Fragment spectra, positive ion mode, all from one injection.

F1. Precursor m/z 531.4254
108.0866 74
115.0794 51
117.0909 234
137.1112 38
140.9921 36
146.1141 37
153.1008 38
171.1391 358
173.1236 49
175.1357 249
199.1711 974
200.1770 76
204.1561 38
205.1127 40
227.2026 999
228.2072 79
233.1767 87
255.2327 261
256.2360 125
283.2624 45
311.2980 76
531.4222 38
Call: The ion is C30H59O7+. This scan alone may not settle the call. Retention 528 s.

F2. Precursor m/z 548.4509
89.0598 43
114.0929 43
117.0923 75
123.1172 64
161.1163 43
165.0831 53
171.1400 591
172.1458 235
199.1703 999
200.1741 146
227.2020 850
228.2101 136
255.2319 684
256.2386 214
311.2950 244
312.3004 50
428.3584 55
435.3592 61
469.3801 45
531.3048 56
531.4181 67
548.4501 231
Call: Tentative composition C30H62NO7+. This scan alone may not settle the call. Retention 528 s.

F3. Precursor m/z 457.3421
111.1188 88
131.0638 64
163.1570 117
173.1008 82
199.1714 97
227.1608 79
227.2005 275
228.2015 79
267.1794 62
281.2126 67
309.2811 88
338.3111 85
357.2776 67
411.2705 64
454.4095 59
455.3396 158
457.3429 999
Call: Peaks explained: 357.2776 C24H37O2+, 227.2005 C14H27O2+. Tentative composition C28H45N2O3+. Retention 530 s.

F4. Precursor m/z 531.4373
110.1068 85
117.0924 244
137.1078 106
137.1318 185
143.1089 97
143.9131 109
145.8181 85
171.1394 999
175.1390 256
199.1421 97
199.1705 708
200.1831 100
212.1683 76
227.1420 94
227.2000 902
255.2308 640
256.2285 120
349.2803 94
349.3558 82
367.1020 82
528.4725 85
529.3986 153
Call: Low-mass fragments fit 137.1318 C10H17+, 137.1078 C8H13N2+. Retention 530 s.

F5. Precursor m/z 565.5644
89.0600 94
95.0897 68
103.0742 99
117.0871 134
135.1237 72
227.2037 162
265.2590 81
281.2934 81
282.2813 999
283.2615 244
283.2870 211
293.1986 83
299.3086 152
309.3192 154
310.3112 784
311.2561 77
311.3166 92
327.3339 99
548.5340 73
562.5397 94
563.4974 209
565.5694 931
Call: Tentative composition C36H73N2O2+. This scan alone may not settle the call. Retention 532 s.

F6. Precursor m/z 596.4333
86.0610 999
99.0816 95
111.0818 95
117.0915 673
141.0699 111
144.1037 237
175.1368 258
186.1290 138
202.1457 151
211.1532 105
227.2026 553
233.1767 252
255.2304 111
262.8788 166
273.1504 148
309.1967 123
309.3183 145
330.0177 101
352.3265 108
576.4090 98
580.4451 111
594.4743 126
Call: Low-mass fragments fit 141.0699 C11H9+, 117.0915 C6H13O2+. Retention 535 s.

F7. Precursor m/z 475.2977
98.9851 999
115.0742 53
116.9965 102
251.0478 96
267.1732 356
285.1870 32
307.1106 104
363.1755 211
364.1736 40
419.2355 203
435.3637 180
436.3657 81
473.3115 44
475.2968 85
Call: Mass differences fit C4H8 to 419.2355. Tentative composition C28H44O4P+. This scan alone may not settle the call. Retention 543 s.

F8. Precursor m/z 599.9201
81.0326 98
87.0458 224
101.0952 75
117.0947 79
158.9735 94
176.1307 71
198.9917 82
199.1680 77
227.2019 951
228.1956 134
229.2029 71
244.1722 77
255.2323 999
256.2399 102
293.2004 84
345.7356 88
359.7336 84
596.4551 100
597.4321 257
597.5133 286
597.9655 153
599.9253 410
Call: Tentative composition C21H18Br2Cl2N5O2+. Some main peaks are unassigned, so the spectrum may be mixed. Retention 545 s.

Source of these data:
Species: Homo sapiens
Mass spectrometer: maXis
Preparation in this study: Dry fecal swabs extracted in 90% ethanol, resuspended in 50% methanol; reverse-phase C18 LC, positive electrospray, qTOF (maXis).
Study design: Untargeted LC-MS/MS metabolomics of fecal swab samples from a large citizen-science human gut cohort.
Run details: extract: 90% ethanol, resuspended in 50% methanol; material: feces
Dataset: AmericanGut3K dataset
Tags: Fecal
MassIVE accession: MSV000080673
